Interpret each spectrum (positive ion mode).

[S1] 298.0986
75.030 2 | 83.085 2 | 85.063 2 | 97.099 3 | 101.063 2 | 119.038 6 | 134.029 3 | 136.063 100 (C5H6N5+) | 137.065 12 | 145.012 2 | 145.039 3 | 146.036 2 | 151.113 3 | 163.043 5 (C6H11O3S+) | 167.061 2 | 202.080 3 | 208.105 2 | 211.128 3 | 221.008 4 | 223.020 3 | 236.974 3 | 242.954 2 | 255.139 2 | 257.242 2 | 258.263 2 | 266.062 2 | 271.044 3 | 283.000 3 | 298.096 31 (precursor)
Annotation?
[M+H]+ of C11H15N5O3S; best candidate, uncertain: 5'-methylthioadenosine, CSCC1OC(n2cnc3c(N)ncnc32)C(O)C1O. (p = 0.69). Retention 1.0 min.
Chance of each structure for C11H15N5O3S [M+H]+: 5'-methylthioadenosine, CSCC1OC(n2cnc3c(N)ncnc32)C(O)C1O 0.69 | none of these 0.31

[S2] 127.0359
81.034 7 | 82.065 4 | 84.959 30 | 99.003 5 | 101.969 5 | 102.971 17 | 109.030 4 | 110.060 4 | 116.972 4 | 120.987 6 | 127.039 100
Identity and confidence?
Reads as inorganic or metal-containing ion. This scan alone may not settle the call. (p = 0.63). Retention 1.1 min.

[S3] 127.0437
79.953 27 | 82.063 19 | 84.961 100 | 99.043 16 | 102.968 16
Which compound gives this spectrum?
Reads as inorganic or metal-containing ion. This scan alone may not settle the call. (p = 0.58). Retention 1.3 min.

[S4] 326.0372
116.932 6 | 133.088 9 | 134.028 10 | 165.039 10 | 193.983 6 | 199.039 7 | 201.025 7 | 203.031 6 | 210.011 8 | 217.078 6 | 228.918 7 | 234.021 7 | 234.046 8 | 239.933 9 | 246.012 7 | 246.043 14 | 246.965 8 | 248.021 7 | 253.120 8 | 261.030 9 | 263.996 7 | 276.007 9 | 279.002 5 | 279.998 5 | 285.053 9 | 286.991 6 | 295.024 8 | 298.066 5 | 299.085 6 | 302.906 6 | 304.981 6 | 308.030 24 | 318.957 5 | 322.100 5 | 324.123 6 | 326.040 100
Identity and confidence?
Best ion formula, uncertain: C11H12N5O3S2+. This scan alone may not settle the call. Retention 1.5 min.

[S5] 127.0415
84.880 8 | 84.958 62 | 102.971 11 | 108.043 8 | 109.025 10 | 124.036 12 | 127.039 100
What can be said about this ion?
Reads as inorganic or metal-containing ion. This scan alone may not settle the call. (p = 0.77). Retention 1.6 min.

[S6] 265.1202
91.046 10 | 129.056 6 (C6H9O3+) | 130.050 100 (C5H8NO3+) | 131.048 15 | 147.076 32 (C5H11N2O3+) | 148.081 10 | 149.987 8 | 159.014 10 | 164.988 9 | 179.988 6 | 187.026 7 | 197.993 8 | 206.947 7 | 248.094 6 (C13H14NO4+ (loss of NH3)) | 251.784 8 | 265.119 23 (precursor)
Identity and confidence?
Tentatively Phenylacetylglutamine, NC(=O)CCC(NC(=O)Cc1ccccc1)C(=O)O or a related isomer (C13H16N2O4, [M+H]+). Likely class: Carboxylic acids and derivatives. (p = 0.58). Retention 1.7 min.
Chance of each structure for C13H16N2O4 [M+H]+: Phenylacetylglutamine, NC(=O)CCC(NC(=O)Cc1ccccc1)C(=O)O 0.34 | none of these 0.66

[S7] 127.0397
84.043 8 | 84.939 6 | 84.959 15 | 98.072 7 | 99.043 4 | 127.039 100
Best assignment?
Composition C6H7O3+; not identified further. This scan alone may not settle the call. Retention 1.8 min.

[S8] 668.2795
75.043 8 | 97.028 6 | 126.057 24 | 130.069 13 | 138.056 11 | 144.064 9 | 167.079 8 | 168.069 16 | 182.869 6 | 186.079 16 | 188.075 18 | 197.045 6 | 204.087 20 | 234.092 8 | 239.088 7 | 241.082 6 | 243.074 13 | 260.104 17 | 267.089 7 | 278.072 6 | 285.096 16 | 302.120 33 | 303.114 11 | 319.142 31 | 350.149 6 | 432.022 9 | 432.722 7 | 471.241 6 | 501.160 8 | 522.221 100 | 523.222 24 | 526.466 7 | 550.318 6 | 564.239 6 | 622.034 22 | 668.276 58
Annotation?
Neutral losses: C6H10O4 to 522.221. By mass alone: 126.057 C6H8NO2+, 75.043 C3H7O2+. Retention 1.9 min.

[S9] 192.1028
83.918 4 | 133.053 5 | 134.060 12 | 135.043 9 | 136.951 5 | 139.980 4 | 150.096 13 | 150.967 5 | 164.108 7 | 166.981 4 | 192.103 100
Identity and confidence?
Best ion formula, uncertain: C11H14NO2+. Retention 2.1 min.

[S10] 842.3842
126.053 13 | 138.054 81 | 139.059 15 | 168.067 21 (C8H10NO3+) | 169.102 9 (C13H13+) | 187.110 45 | 199.115 9 | 204.086 36 (C8H14NO5+) | 209.095 9 (C15H13O+) | 213.026 9 (C5H9O9+) | 339.151 11 | 340.123 11 (C12H22NO10+) | 366.141 100 (C14H24NO10+) | 367.191 9 (C23H27O4+) | 383.072 12 | 438.789 11 | 456.248 11 (C19H38NO11+) | 492.124 9 (C15H26NO17+) | 492.176 9 (C20H30NO13+) | 523.239 10 (C23H39O13+) | 534.049 10 | 550.693 8 | 599.246 12 | 599.298 14 | 622.016 10 | 623.471 10 | 635.612 8 | 662.395 9 (C36H56NO10+) | 663.212 10 (C28H39O18+) | 704.655 10 | 737.306 9 (C36H49O16+) | 753.756 9 | 761.856 8 | 767.375 9 | 823.761 9 | 838.931 11
Identity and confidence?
Best ion formula, uncertain: C40H60NO18+. (p = 0.53). Retention 2.1 min.

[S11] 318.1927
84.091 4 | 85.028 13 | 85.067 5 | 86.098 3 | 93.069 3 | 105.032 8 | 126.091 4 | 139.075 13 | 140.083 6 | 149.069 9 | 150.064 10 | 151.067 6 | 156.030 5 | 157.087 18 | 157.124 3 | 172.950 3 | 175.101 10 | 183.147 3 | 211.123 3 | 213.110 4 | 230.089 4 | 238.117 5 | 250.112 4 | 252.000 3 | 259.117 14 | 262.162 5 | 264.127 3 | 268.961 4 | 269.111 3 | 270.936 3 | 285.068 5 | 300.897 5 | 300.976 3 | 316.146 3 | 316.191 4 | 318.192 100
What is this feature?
Composition C15H28NO6+; not identified further. This scan alone may not settle the call. Retention 2.1 min.

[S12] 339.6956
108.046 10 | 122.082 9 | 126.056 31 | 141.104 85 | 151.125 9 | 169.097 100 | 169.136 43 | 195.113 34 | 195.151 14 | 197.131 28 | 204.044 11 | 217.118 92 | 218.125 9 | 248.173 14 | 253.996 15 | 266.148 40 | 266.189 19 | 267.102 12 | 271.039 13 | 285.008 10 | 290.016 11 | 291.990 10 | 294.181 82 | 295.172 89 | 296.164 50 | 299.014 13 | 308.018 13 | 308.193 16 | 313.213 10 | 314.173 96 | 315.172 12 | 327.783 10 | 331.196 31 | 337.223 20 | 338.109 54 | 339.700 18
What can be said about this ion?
Unassigned. Retention 2.2 min.

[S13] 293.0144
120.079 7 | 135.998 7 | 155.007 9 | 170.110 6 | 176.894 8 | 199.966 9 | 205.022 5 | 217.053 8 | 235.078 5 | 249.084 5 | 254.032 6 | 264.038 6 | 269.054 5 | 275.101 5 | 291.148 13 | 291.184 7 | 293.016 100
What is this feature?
Best ion formula, uncertain: C9H10N4NaO2S2+. This scan alone may not settle the call. Retention 2.2 min.

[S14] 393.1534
198.082 8 | 199.063 7 (C10H7N4O+) | 201.069 8 | 202.066 7 | 203.916 8 | 204.078 8 (C10H10N3O2+) | 214.147 10 | 215.074 7 | 216.092 67 | 217.085 8 | 218.103 16 | 225.064 13 | 229.013 8 | 229.072 9 | 230.103 21 | 238.012 8 | 239.143 7 | 240.083 31 | 241.066 7 | 241.094 9 (C9H13N4O4+) | 246.102 15 | 284.100 7 (C10H14N5O5+) | 293.013 8 | 298.020 8 | 298.040 8 | 300.112 42 (C14H14N5O3+ (loss of C2H7NO3)) | 301.113 23 (C11H17N4O6+ (loss of C5H4N2)) | 308.140 9 | 311.091 9 (C14H11N6O3+ (loss of C2H10O3)) | 311.210 7 | 320.098 7 (C13H14N5O5+ (loss of C3H7NO)) | 322.185 9 | 361.105 7 | 390.457 8 | 391.150 8 | 393.154 100
Which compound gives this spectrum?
Best ion formula, uncertain: C16H21N6O6+. This scan alone may not settle the call. (p = 0.72). Retention 2.3 min.
Chance of each structure for C16H20N6O6 [M+H]+: COC(=O)NC(C(=O)OC)C(O)Cc1c(C)nc2n(C)c3nc[nH]c3c(=O)n12 0.31 | none of these 0.69

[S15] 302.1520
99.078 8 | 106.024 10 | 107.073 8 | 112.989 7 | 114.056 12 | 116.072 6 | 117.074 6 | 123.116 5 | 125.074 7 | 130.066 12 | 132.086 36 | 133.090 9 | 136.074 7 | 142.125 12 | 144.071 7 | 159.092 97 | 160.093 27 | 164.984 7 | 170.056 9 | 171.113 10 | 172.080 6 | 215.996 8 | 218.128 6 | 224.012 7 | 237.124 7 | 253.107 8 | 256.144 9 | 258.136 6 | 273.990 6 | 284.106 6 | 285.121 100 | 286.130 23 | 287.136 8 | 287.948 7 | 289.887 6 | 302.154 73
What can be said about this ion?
Best ion formula, uncertain: C16H20N3O3+. Retention 2.3 min.

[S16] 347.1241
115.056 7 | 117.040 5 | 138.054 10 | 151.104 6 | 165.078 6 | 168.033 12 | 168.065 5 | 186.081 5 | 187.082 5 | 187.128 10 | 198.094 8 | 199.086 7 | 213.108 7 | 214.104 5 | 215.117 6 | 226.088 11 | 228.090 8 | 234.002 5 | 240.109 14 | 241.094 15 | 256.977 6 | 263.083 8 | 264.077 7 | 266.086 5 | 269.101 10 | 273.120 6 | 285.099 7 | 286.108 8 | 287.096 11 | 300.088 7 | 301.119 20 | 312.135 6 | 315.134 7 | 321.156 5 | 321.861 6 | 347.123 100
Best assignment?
Best ion formula, uncertain: C20H20NaO4+. Another ion of the same compound would help confirm this. Retention 2.5 min.

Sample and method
Species: Homo sapiens
Acquired on: impact
Material: feces
Time: day 0
Extract: ethanol-water (9:1)
Clinical group: healthy
Method: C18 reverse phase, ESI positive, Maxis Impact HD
Dataset: Malawi Legume Study
